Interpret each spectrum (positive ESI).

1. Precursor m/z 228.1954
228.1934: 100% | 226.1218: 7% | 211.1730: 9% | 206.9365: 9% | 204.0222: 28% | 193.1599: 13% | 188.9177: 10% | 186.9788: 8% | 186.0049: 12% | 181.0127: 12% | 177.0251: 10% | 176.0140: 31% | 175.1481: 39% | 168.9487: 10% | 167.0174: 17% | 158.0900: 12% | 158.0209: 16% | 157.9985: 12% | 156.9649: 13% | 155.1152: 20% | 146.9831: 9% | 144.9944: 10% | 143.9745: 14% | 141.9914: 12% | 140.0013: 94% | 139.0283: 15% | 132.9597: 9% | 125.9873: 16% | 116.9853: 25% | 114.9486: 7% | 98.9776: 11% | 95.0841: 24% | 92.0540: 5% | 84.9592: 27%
Ion formula probably C13H26NO2+. Much of the strong signal is not assigned to this ion. Retention time: 391 s.

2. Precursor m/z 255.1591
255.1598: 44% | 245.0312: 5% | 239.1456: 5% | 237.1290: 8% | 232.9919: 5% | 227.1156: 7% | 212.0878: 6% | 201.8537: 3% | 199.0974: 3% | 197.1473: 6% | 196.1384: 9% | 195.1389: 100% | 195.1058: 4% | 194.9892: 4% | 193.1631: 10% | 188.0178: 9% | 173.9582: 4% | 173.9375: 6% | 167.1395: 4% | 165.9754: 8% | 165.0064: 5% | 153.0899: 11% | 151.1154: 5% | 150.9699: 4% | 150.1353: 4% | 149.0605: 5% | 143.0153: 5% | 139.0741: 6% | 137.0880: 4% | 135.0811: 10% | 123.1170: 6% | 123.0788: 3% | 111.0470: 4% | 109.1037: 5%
Ion C14H23O4+, likely [M+H]+ of C14H22O4; structure open. Retention time: 394 s.
Peak assignments: 123.1170 C9H15+; 135.0811 C9H11O+; 139.0741 C8H11O2+; 153.0899 C9H13O2+; 195.1389 C12H19O2+; 255.1598 C14H23O4+ (precursor)

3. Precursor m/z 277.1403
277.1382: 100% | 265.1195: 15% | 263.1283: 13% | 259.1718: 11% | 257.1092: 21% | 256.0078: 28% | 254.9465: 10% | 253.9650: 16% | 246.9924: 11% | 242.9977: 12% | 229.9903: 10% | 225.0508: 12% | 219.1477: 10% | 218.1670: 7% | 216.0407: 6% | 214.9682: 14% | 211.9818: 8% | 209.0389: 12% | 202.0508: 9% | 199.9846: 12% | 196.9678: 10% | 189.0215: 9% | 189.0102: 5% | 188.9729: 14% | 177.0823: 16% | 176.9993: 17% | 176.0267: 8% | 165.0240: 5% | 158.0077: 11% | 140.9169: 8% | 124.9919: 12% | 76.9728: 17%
Ion formula probably C14H22NaO4+. This ion alone may not settle the call. Much of the strong signal is not assigned to this ion. Retention time: 394 s.

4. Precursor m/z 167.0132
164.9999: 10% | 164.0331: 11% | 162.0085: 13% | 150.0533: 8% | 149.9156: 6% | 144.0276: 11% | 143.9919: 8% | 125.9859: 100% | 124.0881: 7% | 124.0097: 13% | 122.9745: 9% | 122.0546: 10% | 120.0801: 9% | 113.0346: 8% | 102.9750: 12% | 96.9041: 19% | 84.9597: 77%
Likely manganese adduct ion: MnC6H10NO+. Retention time: 398 s.

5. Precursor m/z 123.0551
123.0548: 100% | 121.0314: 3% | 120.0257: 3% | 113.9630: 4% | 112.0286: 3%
Ion C6H7N2O+, likely [M+H]+ of C6H6N2O; structure open. Retention time: 398 s.

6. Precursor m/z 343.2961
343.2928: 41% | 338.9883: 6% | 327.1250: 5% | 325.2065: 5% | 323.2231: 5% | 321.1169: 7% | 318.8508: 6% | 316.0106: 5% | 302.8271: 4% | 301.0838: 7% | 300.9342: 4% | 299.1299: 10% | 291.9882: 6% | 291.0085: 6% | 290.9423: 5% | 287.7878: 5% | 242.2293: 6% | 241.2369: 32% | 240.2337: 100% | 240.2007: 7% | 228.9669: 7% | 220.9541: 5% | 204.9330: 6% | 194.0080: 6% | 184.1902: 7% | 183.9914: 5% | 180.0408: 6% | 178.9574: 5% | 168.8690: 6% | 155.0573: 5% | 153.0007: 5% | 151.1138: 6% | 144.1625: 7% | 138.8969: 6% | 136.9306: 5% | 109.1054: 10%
Ion formula C19H39N2O3+; adduct and structure open. This scan alone may not settle the call. Retention time: 410 s.

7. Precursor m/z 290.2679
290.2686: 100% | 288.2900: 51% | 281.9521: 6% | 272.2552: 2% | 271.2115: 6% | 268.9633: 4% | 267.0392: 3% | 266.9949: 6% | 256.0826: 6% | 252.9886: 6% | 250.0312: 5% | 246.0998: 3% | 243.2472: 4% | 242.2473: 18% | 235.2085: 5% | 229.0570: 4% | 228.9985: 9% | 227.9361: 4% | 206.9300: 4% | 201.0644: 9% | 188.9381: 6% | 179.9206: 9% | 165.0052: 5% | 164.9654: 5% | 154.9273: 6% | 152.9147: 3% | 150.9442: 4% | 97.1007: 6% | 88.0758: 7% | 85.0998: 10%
Ion formula probably C16H36NO3+. This scan alone may not settle the call. Retention time: 415 s.

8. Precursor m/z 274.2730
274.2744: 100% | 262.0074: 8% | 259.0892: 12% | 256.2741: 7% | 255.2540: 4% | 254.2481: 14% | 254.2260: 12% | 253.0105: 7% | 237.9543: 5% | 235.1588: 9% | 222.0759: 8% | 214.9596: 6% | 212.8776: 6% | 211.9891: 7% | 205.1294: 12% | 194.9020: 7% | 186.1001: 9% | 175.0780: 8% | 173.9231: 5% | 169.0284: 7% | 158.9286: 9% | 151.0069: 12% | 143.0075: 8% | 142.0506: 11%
Ion formula probably C16H36NO2+. This scan alone may not settle the call. Retention time: 417 s.

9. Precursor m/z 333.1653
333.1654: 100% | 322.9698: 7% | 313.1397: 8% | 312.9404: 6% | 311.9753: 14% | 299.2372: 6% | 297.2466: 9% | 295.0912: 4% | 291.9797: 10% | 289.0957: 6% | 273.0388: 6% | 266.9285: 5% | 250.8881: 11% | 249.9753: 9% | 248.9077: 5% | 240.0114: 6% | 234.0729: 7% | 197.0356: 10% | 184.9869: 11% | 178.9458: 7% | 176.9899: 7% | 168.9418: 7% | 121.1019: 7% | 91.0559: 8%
Ion formula probably C17H26NaO5+. This ion alone may not settle the call. Retention time: 426 s.

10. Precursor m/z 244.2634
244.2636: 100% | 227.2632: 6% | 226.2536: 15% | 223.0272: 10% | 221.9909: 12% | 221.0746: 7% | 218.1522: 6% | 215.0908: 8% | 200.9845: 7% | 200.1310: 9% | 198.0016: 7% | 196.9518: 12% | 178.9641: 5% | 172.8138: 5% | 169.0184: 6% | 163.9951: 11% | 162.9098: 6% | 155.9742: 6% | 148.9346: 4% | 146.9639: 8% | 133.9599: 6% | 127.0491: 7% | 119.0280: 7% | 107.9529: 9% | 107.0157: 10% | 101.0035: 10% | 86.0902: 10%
Ion formula probably C15H34NO+. Retention time: 436 s.

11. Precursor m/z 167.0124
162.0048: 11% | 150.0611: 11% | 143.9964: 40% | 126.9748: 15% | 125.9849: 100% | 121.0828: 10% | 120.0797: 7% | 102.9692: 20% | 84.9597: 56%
Likely inorganic or metal-containing ion. Retention time: 443 s.

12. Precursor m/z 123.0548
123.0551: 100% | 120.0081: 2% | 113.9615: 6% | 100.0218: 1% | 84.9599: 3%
Ion formula probably C6H7N2O+. Retention time: 449 s.

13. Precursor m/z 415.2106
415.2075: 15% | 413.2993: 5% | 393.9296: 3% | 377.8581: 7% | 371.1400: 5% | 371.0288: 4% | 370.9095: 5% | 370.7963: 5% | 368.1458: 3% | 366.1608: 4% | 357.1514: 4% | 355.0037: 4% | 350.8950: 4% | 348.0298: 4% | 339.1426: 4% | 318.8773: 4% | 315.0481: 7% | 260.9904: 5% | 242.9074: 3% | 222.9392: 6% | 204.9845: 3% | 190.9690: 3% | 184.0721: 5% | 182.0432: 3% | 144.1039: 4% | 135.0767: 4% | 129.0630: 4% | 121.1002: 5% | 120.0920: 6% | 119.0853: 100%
Ion C24H31O6+, likely [M+H]+ of C24H30O6; structure open. Retention time: 451 s.
Peak assignments: 119.0853 C9H11+; 121.1002 C9H13+; 415.2075 C24H31O6+ (precursor)

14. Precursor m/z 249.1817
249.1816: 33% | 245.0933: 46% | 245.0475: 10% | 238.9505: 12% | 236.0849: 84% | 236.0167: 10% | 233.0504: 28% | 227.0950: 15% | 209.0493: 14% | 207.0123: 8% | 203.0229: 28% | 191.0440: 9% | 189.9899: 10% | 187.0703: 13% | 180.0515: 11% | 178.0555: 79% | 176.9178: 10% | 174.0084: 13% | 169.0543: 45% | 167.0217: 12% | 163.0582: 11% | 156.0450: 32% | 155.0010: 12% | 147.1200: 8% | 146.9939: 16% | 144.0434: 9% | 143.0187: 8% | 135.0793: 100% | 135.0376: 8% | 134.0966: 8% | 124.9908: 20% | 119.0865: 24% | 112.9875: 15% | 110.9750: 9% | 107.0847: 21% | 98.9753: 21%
No confident match or formula. Retention time: 452 s.

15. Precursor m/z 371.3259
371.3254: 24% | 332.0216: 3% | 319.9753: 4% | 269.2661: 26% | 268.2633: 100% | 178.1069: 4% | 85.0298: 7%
Ion formula probably C21H43N2O3+. This scan alone may not settle the call. Retention time: 455 s.
Peak assignments: 268.2633 C17H34NO+; 371.3254 C21H43N2O3+ (precursor)

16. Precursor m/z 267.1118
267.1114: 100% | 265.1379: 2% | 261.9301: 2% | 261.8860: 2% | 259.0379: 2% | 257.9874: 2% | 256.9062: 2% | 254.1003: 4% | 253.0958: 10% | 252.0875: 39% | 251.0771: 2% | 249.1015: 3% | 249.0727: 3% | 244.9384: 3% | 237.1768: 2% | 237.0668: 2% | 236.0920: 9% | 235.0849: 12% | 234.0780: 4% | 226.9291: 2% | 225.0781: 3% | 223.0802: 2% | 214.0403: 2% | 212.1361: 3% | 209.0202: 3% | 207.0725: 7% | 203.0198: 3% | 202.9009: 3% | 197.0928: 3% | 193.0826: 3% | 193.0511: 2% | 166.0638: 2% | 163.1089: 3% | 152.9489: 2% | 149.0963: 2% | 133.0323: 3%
Ion C16H15N2O2+, likely [M+H]+ of C16H14N2O2; structure open. Retention time: 456 s.
Peak assignments: 166.0638 C12H8N+; 235.0849 C15H11N2O+; 237.0668 C14H9N2O2+; 249.1015 C16H13N2O+; 253.0958 C15H13N2O2+; 267.1114 C16H15N2O2+ (precursor)

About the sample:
MS platform: maXis
Run type: pooled QC
Study: CalTech murine model autism study
